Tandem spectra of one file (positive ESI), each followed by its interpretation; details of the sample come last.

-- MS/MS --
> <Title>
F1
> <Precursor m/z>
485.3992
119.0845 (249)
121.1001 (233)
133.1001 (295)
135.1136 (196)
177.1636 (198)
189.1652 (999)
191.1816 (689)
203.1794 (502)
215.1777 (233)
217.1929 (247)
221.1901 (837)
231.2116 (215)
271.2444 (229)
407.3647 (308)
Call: Ion C32H53O3+, likely [M+H]+ of C32H52O3; structure open. Observed at 9.3 min.

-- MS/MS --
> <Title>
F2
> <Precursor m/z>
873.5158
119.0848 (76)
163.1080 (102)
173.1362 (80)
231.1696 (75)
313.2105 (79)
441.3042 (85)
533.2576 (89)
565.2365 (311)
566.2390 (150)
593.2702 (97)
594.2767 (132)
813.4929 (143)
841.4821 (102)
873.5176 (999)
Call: Losses from the precursor: C2H4O2 to 813.4929. Small ions: 119.0848 C9H11+. Observed at 9.4 min.

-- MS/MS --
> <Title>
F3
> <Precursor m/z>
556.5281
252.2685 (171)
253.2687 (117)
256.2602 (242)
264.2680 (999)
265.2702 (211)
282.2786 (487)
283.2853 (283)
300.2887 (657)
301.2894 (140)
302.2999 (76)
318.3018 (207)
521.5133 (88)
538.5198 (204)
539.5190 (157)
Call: A weak lead: Cer 34:0;O3, C34H69NO4, [M+H]+. Confidence 0.57. Observed at 9.5 min.
Annotated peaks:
- 538.5198 C34H68NO3+ loss of H2O
- 300.2887 C18H38NO2+
- 282.2786 C18H36NO+
- 264.2680 C18H34N+
- 252.2685 C17H34N+

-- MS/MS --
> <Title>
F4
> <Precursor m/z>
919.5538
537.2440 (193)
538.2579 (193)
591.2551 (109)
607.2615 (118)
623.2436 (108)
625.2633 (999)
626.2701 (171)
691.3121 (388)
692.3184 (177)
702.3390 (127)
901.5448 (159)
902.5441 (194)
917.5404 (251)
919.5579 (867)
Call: Best ion formula, uncertain: C55H75N4O8+. A better scan would help confirm this. Confidence 0.81. Observed at 9.8 min.
Annotated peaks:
- 919.5579 C55H75N4O8+ (precursor)
- 901.5448 C55H73N4O7+ loss of H2O
- 702.3390 C44H48NO7+
- 691.3121 C40H43N4O7+
- 626.2701 C35H38N4O7+•
- 625.2633 C35H37N4O7+
- 591.2551 C32H37N3O8+•
- 538.2579 C34H36NO5+
- 537.2440 C29H35N3O7+•

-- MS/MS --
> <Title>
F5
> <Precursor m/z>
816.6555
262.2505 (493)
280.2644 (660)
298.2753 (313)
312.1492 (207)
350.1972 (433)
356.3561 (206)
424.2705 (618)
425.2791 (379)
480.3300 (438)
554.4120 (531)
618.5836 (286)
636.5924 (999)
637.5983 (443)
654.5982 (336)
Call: Ion C46H90NO10+, likely [M+H]+ of C46H89NO10; structure open. Confidence 0.75. Observed at 9.9 min.
Annotated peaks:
- 636.5924 C40H78NO4+
- 618.5836 C40H76NO3+
- 424.2705 C23H38NO6+
- 350.1972 C19H28NO5+
- 298.2753 C18H36NO2+
- 280.2644 C18H34NO+

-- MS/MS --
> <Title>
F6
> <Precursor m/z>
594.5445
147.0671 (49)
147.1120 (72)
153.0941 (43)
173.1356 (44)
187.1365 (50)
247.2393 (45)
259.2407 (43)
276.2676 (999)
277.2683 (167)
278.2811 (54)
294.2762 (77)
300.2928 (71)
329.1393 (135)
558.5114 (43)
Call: A weak lead: Cer 37:2;O3, C37H71NO4, [M+H]+. Confidence 0.58. Observed at 10.0 min.
Annotated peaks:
- 276.2676 C19H34N+
- 259.2407 C19H31+

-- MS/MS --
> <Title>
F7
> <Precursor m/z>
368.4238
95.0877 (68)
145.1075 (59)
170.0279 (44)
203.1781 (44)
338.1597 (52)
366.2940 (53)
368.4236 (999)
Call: Best ion formula, uncertain: C25H54N+. Observed at 10.3 min.

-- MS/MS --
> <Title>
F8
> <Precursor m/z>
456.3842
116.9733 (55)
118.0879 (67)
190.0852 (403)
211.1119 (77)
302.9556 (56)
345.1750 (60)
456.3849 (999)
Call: Tentative formulas, best first: C30H50NO2+ (score 0.48, explains 48%). Observed at 10.8 min.

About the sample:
Source: Atta texana
Instrument: maXis
Sample metadata: extract: dichloromethane-methanol (2:1); setting: fungus garden layer A; method: C18 reversed phase LC, maXis Q-TOF, ESI positive; material: fungus garden
Title: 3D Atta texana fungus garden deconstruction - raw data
